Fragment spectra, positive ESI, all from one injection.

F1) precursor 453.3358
187.038/100 [C9H8NaO3+]
188.041/4
325.102/2
371.165/44
372.168/7
381.164/4
385.181/4
453.336/28 [C28H46NaO3+ precursor]
What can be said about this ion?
Likely formula C28H46O3 ([M+Na]+, ion C28H46NaO3+). This ion alone may not settle the call. (p = 0.70). Elutes at 200 s.

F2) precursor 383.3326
55.055/3
57.071/6 [C4H9+]
69.071/5 [C5H9+]
71.086/7 [C5H11+]
81.070/11 [C6H9+]
83.086/8 [C6H11+]
85.102/4 [C6H13+]
95.086/12 [C7H11+]
97.102/8 [C7H13+]
100.113/13
109.102/8 [C8H13+]
111.117/6 [C8H15+]
117.139/3
121.065/100 [C8H9O+]
122.069/5
123.117/5 [C9H15+]
135.081/6 [C9H11O+]
137.133/3
147.081/14 [C10H11O+]
149.134/3
151.149/3
161.097/7 [C11H13O+]
175.113/4 [C12H15O+]
341.362/3
383.333/19 [C27H43O+ precursor]
What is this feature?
Ion formula probably C27H43O+. The call may need more than this one scan. (p = 0.79). Elutes at 204 s.
Chance of each structure for C27H42O [M+H]+: 3,5-cholestadien-7-one, CC(C)CCCC(C)C1CCC2C3C(=O)C=C4C=CCCC4(C)C3CCC12C 0.23; CC(C)CCCC(C)C1CCC2C3C=CC4CC(=O)C=CC4(C)C3CCC12C 0.07; none of these 0.70

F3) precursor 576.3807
57.071/26 [C4H9+]
69.070/2
71.086/25 [C5H11+]
73.065/7 [C4H9O+]
83.086/3
85.102/18 [C6H13+]
89.060/100 [C4H9O2+]
97.102/4 [C7H13+]
99.117/2
107.071/3
111.118/2
113.133/2
133.087/54 [C6H13O3+]
177.113/13 [C8H17O4+]
283.177/19 [C12H27O7+]
285.280/3
329.303/2
372.168/10
479.397/52 [C26H55O7+ (loss of H3NO3S)]
480.402/4
496.423/9
What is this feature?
Tentatively CCCCCCCCCCCCCCOCCOCCOCCOCCOCCOCCOS(=O)(=O)O or a related isomer (C26H54O10S, [M+NH4]+). (p = 0.58). Elutes at 202 s.
Chance of each structure for C26H54O10S [M+NH4]+: CCCCCCCCCCCCCCOCCOCCOCCOCCOCCOCCOS(=O)(=O)O 0.58; none of these 0.42

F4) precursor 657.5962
69.071/2
81.070/3
83.086/2
95.086/3
105.070/100 [C8H9+]
106.074/5
109.102/3
117.070/14 [C9H9+]
122.097/8 [C8H12N+]
131.086/17 [C10H11+]
143.087/3
145.102/6 [C11H13+]
159.118/3
187.149/2
201.165/2
266.250/2
355.302/8 [C25H39O+]
358.312/96 [C24H40NO+]
359.316/10
367.303/4
375.339/32 [C24H43N2O+]
376.343/5
384.328/44 [C26H42NO+]
385.331/6
401.355/34 [C26H45N2O+]
402.359/4
639.585/16 [C42H75N2O2+ (loss of H2O)]
640.588/3
Identity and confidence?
Ion formula probably C42H77N2O3+. (p = 0.65). Elutes at 206 s.

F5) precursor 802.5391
57.071/7 [C4H9+]
59.050/10 [C3H7O+]
71.086/6 [C5H11+]
77.073/5
78.112/5
81.071/6 [C6H9+]
86.097/88 [C5H12N+]
91.055/9 [C7H7+]
95.086/6 [C7H11+]
101.060/7 [C5H9O2+]
146.982/100 [C2H5NaO4P+]
184.074/59
222.177/6
283.262/7
290.135/5
313.276/8 [C19H37O3+]
411.101/6
513.811/6
589.838/7
619.473/51
644.933/6
696.111/6
721.282/6
743.473/9
What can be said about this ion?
Likely formula C44H78NO8P ([M+Na]+, ion C44H78NNaO8P+). Class: Glycerophospholipids. (p = 0.87). Elutes at 204 s.

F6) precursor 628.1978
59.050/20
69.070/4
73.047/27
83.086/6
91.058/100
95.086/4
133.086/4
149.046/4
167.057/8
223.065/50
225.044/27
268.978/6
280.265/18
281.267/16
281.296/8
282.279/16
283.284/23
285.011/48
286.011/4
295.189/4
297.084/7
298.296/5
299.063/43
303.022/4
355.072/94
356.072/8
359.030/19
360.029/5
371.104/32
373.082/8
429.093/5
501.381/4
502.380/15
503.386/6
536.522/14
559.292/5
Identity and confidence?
Reads as siloxane background ion. (p = 0.95). Elutes at 203 s.

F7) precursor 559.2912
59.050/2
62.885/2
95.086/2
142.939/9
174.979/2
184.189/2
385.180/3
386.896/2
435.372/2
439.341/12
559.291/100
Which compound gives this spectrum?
By mass alone: 95.086 C7H11+, 59.050 C3H7O+. Elutes at 207 s.

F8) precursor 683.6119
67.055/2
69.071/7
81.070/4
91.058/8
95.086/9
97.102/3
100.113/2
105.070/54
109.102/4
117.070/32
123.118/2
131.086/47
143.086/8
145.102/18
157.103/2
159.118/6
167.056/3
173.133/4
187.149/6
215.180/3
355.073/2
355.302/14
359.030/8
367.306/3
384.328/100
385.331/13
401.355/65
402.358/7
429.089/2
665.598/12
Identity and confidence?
Tentative formulas, best first: C44H79N2O3+ (81% of fragment height). The first would be C44H78N2O3 as [M+H]+. Under C44H79N2O3+: fragments: 401.355 C26H45N2O+, 384.328 C26H42NO+, 355.302 C25H39O+, 187.149 C14H19+, 159.118 C12H15+, 145.102 C11H13+, 143.086 C11H11+, 131.086 C10H11+, 117.070 C9H9+, 105.070 C8H9+, 95.086 C7H11+, 69.071 C5H9+. Elutes at 207 s.

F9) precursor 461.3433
57.071/23 [C4H9+]
133.065/1
145.065/1 [C10H9O+]
159.118/2 [C12H15+]
161.097/1 [C11H13O+]
163.113/2 [C11H15O+]
171.118/1 [C13H15+]
173.097/2 [C12H13O+]
185.134/1
187.113/2 [C13H15O+]
189.128/1 [C13H17O+]
199.113/4 [C14H15O+]
201.129/1 [C14H17O+]
201.164/3 [C15H21+]
203.144/2 [C14H19O+]
213.129/1 [C15H17O+]
219.176/16 [C15H23O+]
220.178/1
233.155/1 [C15H21O2+]
233.192/1 [C16H25O+]
237.092/1 [C16H13O2+]
243.176/1 [C17H23O+]
247.206/2 [C17H27O+]
255.176/1
273.222/1 [C19H29O+ (loss of C13H16O)]
293.155/5 [C20H21O2+ (loss of C12H24)]
307.171/1 [C21H23O2+ (loss of C11H22)]
349.218/5 [C24H29O2+ (loss of C8H16)]
350.223/1
353.175/1
377.284/1
404.274/2
405.281/4 [C28H37O2+ (loss of C4H8)]
406.289/1
419.297/1 [C29H39O2+ (loss of C3H6)]
461.344/100 [C32H45O2+ precursor]
What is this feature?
Ion formula probably C32H45O2+. (p = 0.63). Elutes at 199 s.
Chance of each structure for C32H44O2 [M+H]+: CC(C)(C)C1=CC(=CC=CC=C2C=C(C(C)(C)C)C(=O)C(C(C)(C)C)=C2)C=C(C(C)(C)C)C1=O 0.37; none of these 0.63

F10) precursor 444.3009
57.071/16 [C4H9+]
69.071/3
71.086/22 [C5H11+]
83.086/3
85.102/14 [C6H13+]
89.060/100 [C4H9O2+]
99.117/2
107.071/3
133.087/33 [C6H13O3+]
151.097/91 [C6H15O4+]
152.101/2
199.074/6
285.280/2
299.164/3
347.318/72 [C20H43O4+ (loss of H3NO3S)]
348.321/8
422.401/2
Identity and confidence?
[M+NH4]+ of C20H42O7S; probably 2-[2-(2-tetradecoxyethoxy)ethoxy]ethyl hydrogen sulfate, CCCCCCCCCCCCCCOCCOCCOCCOS(=O)(=O)O or a near isomer. Class: Organic sulfuric acids and derivatives. (p = 0.71). Elutes at 200 s.
Chance of each structure for C20H42O7S [M+NH4]+: 2-[2-(2-tetradecoxyethoxy)ethoxy]ethyl hydrogen sulfate, CCCCCCCCCCCCCCOCCOCCOCCOS(=O)(=O)O 0.71; none of these 0.29

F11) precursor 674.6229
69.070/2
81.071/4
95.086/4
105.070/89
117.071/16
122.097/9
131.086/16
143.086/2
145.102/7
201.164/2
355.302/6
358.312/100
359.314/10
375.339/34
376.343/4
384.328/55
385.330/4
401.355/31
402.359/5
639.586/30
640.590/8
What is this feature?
Mass differences fit H2O + NH3 to 639.586. By mass alone: 145.102 C11H13+, 131.086 C10H11+, 122.097 C8H12N+, 117.071 C9H9+, 105.070 C8H9+. Elutes at 206 s.

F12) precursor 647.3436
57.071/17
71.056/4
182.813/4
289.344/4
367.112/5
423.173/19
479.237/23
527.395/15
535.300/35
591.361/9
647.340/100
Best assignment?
Ion formula probably C31H47N6O9+. This ion alone may not settle the call. Elutes at 204 s.

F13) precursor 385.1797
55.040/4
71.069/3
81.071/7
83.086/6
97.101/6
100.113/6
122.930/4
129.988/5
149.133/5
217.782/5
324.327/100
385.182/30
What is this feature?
By mass alone: 100.113 C6H14N+, 97.101 C7H13+, 83.086 C6H11+, 81.071 C6H9+. Elutes at 207 s.

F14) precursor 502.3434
57.071/14 [C4H9+]
71.086/23 [C5H11+]
85.102/17 [C6H13+]
87.044/3
89.060/100 [C4H9O2+]
107.071/4 [C4H11O3+]
129.988/10
133.087/43 [C6H13O3+]
151.097/3
177.113/8 [C8H17O4+]
195.123/43 [C8H19O5+]
367.190/3
405.359/54 [C23H49O5+ (loss of H3NO3S)]
406.366/10
413.166/2
Best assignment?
Tentatively CCCCCCCCCCCCCCCOCCOCCOCCOCCOS(=O)(=O)O or a related isomer (C23H48O8S, [M+NH4]+). Class: Organic sulfuric acids and derivatives. (p = 0.63). Elutes at 207 s.
Chance of each structure for C23H48O8S [M+NH4]+: CCCCCCCCCCCCCCCOCCOCCOCCOCCOS(=O)(=O)O 0.63; none of these 0.37

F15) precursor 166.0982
83.061/11 [C4H7N2+ (loss of C4H5NO)]
102.957/4
107.061/3
124.088/100 [C6H10N3+ (loss of C2H2O)]
125.072/9 [C6H9N2O+ (loss of C2H3N)]
125.082/6
125.091/3
125.973/6
148.088/7 [C8H10N3+ (loss of H2O)]
166.098/40 [C8H12N3O+ precursor]
What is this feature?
Likely formula C8H11N3O ([M+H]+, ion C8H12N3O+). (p = 0.88). Elutes at 201 s.
Chance of each structure for C8H11N3O [M+H]+: N-(2,5-dimethylpyrimidin-4-yl)acetamide, CC(=O)Nc1nc(C)ncc1C (in silico) 0.09; CC(=O)Nc1cnc(C)nc1C (in silico) 0.04; CC(=O)Nc1nc(C)cnc1C (in silico) 0.04; none of these 0.83
